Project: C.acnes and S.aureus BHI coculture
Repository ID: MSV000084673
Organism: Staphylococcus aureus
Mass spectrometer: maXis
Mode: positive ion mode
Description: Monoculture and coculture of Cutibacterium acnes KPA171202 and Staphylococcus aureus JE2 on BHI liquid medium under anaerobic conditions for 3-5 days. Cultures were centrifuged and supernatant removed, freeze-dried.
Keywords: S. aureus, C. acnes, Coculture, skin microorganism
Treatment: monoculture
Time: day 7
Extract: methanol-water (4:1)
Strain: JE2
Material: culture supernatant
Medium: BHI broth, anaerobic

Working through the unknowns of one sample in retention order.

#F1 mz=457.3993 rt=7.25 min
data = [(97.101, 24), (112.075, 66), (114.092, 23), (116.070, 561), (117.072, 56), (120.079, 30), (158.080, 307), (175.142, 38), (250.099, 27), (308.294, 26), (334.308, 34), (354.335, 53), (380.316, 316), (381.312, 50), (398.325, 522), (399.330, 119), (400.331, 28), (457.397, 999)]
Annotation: The ion is C26H53N2O4+. A better scan would help confirm this. Estimated probability 0.97.
Assigned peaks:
  457.397 precursor
  398.325 C23H44NO4+ loss of C3H9N
  354.335 C22H44NO2+
  308.294 C20H38NO+
  175.142 C8H19N2O2+
  158.080 C7H12NO3+
  116.070 C5H10NO2+
  114.092 C6H12NO+
  112.075 C6H10NO+
  97.101 C7H13+

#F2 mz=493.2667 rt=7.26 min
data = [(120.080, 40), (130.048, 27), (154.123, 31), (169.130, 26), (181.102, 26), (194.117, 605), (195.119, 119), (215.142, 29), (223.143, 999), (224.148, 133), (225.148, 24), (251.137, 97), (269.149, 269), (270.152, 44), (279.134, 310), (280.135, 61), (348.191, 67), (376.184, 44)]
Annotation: C24H37N4O7+; most likely C24H36N4O7 as [M+H]+. No structure assigned. Estimated probability 0.83.
Assigned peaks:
  376.184 C19H26N3O5+
  269.149 C13H21N2O4+
  251.137 C13H19N2O3+
  223.143 C12H19N2O2+
  194.117 C11H16NO2+
  120.080 C8H10N+

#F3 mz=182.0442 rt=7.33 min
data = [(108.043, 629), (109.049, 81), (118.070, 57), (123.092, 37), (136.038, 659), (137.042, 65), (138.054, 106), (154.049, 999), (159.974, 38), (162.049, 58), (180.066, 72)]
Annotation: Tentative composition C8H8NO4+. The call may need more than this one scan. Estimated probability 0.81.
Assigned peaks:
  154.049 C7H8NO3+ loss of CO
  138.054 C7H8NO2+ loss of CO2
  136.038 C7H6NO2+ loss of CH2O2
  108.043 C6H6NO+ loss of C2H2O3

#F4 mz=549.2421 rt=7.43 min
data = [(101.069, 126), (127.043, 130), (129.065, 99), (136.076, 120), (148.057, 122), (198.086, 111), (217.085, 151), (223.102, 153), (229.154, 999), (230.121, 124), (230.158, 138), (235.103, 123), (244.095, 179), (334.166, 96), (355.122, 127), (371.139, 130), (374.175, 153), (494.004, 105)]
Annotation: Low-mass fragments fit 136.076 C8H10NO+, 129.065 C5H9N2O2+.

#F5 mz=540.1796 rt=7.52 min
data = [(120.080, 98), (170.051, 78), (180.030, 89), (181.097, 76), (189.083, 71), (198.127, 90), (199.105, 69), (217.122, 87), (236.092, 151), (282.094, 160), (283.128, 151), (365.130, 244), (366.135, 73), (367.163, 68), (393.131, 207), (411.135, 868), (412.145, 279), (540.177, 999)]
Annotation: Tentative composition C21H31N3NaO12+. Another ion of the same compound would help confirm this. Estimated probability 0.66.
Assigned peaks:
  540.177 precursor
  411.135 C16H24N2NaO9+
  367.163 C19H24N2NaO4+
  365.130 C15H22N2NaO7+
  283.128 C13H19N2O5+
  282.094 C11H17NNaO6+
  217.122 C14H17O2+
  199.105 C7H16N2NaO3+
  198.127 C14H16N+
  120.080 C8H10N+

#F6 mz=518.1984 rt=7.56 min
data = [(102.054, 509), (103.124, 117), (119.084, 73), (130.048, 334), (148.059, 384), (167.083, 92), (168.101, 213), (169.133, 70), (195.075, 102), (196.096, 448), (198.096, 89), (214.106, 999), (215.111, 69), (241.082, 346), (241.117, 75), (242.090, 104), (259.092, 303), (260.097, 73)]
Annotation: Tentative composition C21H32N3O12+. Estimated probability 0.72.
Assigned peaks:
  259.092 C10H15N2O6+
  242.090 C10H14N2O5+•
  241.117 C11H17N2O4+
  214.106 C10H16NO4+
  198.096 C6H16NO6+
  196.096 C10H14NO3+
  195.075 C9H11N2O3+
  169.133 C9H17N2O+
  168.101 C9H14NO2+
  148.059 C5H10NO4+
  119.084 C9H11+
  103.124 C5H15N2+
  102.054 C4H8NO2+
Structure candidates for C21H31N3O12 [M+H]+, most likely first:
  CCC(C)C(NC(=O)C(=O)CCC(=O)O)C(=O)NC(CCC(=O)O)C(=O)NC(CCC(=O)O)C(=O)O (in silico): 0.05
  CC(C)CC(NC(=O)C(=O)CCC(=O)O)C(=O)NC(CCC(=O)O)C(=O)NC(CCC(=O)O)C(=O)O (in silico): 0.05
  other: 0.90

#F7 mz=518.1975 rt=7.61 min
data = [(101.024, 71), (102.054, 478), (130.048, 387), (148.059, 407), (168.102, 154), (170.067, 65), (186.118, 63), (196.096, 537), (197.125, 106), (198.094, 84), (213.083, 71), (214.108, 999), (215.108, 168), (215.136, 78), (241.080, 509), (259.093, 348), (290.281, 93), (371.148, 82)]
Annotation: Tentative composition C21H32N3O12+. Estimated probability 0.72.
Assigned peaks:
  241.080 C10H13N2O5+
  196.096 C10H14NO3+
  168.102 C9H14NO2+
  148.059 C5H10NO4+
  130.048 C5H8NO3+
  102.054 C4H8NO2+
  101.024 C4H5O3+
Structure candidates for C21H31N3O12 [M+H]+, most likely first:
  CCC(C)C(NC(=O)C(=O)CCC(=O)O)C(=O)NC(CCC(=O)O)C(=O)NC(CCC(=O)O)C(=O)O (in silico): 0.05
  CC(C)CC(NC(=O)C(=O)CCC(=O)O)C(=O)NC(CCC(=O)O)C(=O)NC(CCC(=O)O)C(=O)O (in silico): 0.05
  other: 0.90

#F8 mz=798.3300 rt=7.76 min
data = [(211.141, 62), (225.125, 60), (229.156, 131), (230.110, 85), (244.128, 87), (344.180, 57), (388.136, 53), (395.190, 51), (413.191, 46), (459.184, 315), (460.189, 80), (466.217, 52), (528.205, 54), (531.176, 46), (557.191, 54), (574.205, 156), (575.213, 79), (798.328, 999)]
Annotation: Tentative composition C35H49N7NaO13+. Another ion of the same compound would help confirm this. Estimated probability 0.74.
Assigned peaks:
  798.328 precursor
  229.156 C14H22NaO+
  225.125 C14H18NaO+
  211.141 C9H20N2NaO2+

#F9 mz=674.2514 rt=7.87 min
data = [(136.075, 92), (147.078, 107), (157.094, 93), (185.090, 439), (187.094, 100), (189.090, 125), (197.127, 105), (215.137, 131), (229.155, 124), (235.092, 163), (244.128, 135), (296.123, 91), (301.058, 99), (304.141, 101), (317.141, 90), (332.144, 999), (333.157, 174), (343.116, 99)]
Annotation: Low-mass fragments fit 136.075 C8H10NO+.

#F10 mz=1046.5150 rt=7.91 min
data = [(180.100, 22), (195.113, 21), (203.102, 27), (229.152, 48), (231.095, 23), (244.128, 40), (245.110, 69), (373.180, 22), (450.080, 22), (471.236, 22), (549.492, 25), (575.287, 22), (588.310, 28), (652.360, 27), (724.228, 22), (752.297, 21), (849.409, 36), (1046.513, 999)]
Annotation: No annotation.

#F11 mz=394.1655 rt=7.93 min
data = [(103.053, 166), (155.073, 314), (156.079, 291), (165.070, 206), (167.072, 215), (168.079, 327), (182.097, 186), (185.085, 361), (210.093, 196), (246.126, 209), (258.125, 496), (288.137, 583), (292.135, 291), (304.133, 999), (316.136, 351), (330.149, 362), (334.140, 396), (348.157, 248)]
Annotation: Neutral losses: CH2O2 + H2O to 330.149. Low-mass fragments fit 103.053 C8H7+.

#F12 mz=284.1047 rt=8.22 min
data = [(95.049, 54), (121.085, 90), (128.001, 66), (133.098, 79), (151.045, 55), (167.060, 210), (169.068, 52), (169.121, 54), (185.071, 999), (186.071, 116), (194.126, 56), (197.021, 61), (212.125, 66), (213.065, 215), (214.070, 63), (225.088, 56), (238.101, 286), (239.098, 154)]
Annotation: Low-mass fragments fit 95.049 C6H7O+. Candidate ion formulas, none certain: C13H19NO4P+ (score 0.13, explains 34%).

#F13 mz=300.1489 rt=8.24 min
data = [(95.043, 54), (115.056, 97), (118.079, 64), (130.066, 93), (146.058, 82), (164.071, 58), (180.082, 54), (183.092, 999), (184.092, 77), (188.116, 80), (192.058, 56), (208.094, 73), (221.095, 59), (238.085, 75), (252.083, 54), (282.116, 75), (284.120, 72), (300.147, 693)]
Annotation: Tentative composition C20H18N3+. Estimated probability 0.58.
Assigned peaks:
  300.147 precursor
  183.092 C12H11N2+

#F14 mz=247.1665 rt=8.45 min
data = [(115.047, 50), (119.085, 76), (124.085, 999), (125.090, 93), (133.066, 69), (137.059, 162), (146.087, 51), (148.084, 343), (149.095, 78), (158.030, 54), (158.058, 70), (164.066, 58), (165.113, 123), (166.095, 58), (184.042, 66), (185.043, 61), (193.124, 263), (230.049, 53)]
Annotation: The ion is C12H19N6+. A better scan would help confirm this. Much of the strong signal is not assigned to this ion.

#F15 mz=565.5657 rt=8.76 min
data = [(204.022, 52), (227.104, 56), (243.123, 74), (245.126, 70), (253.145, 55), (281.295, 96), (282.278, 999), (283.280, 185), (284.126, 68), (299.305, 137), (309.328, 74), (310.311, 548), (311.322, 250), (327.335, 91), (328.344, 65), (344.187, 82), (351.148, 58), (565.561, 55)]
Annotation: Tentative composition C36H73N2O2+. Estimated probability 0.71.
Assigned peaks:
  565.561 precursor
  327.335 C20H43N2O+
  299.305 C18H39N2O+
  282.278 C18H36NO+
Structure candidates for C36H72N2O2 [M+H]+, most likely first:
  N-[2-(hexadecanoylamino)ethyl]octadecanamide, CCCCCCCCCCCCCCCCCC(=O)NCCNC(=O)CCCCCCCCCCCCCCC: 0.19
  N-[4-(hexadecanoylamino)butyl]hexadecanamide, CCCCCCCCCCCCCCCC(=O)NCCCCNC(=O)CCCCCCCCCCCCCCC: 0.10
  other: 0.71

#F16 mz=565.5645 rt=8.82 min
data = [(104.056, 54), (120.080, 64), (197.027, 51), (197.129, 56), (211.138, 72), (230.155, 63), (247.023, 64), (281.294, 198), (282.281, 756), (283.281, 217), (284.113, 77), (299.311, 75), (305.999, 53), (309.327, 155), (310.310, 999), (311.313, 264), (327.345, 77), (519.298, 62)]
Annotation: The ion is C36H73N2O2+. A better scan would help confirm this.

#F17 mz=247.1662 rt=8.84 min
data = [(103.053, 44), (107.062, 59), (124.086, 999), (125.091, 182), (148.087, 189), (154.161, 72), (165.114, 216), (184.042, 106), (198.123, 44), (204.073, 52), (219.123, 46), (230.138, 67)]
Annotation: Tentative composition C12H19N6+. Another ion of the same compound would help confirm this. Estimated probability 0.70.
Assigned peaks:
  230.138 C12H16N5+ loss of NH3
  165.114 C8H13N4+ loss of C4H6N2
  148.087 C8H10N3+ loss of C4H9N3
  124.086 C6H10N3+
  103.053 C8H7+

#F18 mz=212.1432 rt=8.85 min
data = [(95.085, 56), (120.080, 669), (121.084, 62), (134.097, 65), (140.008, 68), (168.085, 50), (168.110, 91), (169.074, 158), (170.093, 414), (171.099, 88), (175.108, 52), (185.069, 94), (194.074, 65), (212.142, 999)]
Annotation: The ion is C15H18N+. A better scan would help confirm this.

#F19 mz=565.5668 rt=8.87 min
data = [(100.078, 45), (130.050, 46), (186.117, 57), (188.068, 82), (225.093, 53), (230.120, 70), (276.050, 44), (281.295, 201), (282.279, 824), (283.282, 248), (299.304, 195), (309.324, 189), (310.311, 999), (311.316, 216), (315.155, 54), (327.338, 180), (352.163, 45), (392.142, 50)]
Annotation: Tentative composition C36H73N2O2+.

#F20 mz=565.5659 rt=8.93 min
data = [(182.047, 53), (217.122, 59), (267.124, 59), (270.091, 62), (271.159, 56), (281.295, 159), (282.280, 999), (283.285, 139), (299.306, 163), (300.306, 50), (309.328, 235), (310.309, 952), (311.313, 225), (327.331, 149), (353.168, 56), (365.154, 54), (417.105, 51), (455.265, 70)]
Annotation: The ion is C36H73N2O2+. A better scan would help confirm this.

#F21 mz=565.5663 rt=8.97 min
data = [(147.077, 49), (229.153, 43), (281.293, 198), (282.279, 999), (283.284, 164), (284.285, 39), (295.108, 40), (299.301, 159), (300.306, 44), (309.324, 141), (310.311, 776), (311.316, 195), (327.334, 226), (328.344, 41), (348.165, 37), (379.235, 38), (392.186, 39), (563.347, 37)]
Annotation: The ion is C36H73N2O2+. A better scan would help confirm this.

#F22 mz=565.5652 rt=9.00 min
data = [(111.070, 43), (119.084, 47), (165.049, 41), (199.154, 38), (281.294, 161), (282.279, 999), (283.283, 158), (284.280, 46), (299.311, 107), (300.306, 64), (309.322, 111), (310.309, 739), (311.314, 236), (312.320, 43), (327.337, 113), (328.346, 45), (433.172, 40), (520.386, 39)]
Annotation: [M+H]+ of C36H72N2O2; probably N-[2-(hexadecanoylamino)ethyl]octadecanamide, CCCCCCCCCCCCCCCCCC(=O)NCCNC(=O)CCCCCCCCCCCCCCC or a near isomer. Likely class: Fatty Acyls. A better scan would help confirm this. Estimated probability 0.74.
Assigned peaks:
  327.337 C20H43N2O+
  310.309 C20H40NO+
  282.279 C18H36NO+
  281.294 C18H37N2+
Structure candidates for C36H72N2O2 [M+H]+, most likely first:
  N-[2-(hexadecanoylamino)ethyl]octadecanamide, CCCCCCCCCCCCCCCCCC(=O)NCCNC(=O)CCCCCCCCCCCCCCC: 0.74
  other: 0.26

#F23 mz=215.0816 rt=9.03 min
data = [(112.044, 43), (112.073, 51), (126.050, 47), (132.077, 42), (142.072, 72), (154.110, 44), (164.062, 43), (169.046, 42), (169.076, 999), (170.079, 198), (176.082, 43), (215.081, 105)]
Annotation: C12H11N2O2+; most likely C12H10N2O2 as [M+H]+. No structure assigned. A better scan would help confirm this. Estimated probability 0.86.
Assigned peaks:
  215.081 precursor
  169.076 C11H9N2+ loss of CH2O2

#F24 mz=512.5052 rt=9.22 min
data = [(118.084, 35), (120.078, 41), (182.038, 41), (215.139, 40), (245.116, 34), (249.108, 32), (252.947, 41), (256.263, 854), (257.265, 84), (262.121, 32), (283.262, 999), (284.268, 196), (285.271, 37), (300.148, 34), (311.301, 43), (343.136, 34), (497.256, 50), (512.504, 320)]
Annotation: Tentative composition C32H66NO3+. A better scan would help confirm this. Estimated probability 0.74.
Assigned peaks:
  512.504 precursor
  283.262 C18H35O2+
  256.263 C16H34NO+

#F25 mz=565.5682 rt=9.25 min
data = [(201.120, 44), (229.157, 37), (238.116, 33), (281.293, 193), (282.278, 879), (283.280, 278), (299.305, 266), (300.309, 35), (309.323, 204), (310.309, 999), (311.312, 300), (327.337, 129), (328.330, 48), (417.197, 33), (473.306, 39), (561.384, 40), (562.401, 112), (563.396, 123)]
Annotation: [M+H]+ of C36H72N2O2; probably N-[2-(hexadecanoylamino)ethyl]octadecanamide, CCCCCCCCCCCCCCCCCC(=O)NCCNC(=O)CCCCCCCCCCCCCCC or a near isomer. Likely class: Fatty Acyls. A better scan would help confirm this. Estimated probability 0.72.
Assigned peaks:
  327.337 C20H43N2O+
  310.309 C20H40NO+
  299.305 C18H39N2O+
  282.278 C18H36NO+
  281.293 C18H37N2+
Structure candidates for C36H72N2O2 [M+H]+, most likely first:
  N-[2-(hexadecanoylamino)ethyl]octadecanamide, CCCCCCCCCCCCCCCCCC(=O)NCCNC(=O)CCCCCCCCCCCCCCC: 0.72
  other: 0.28
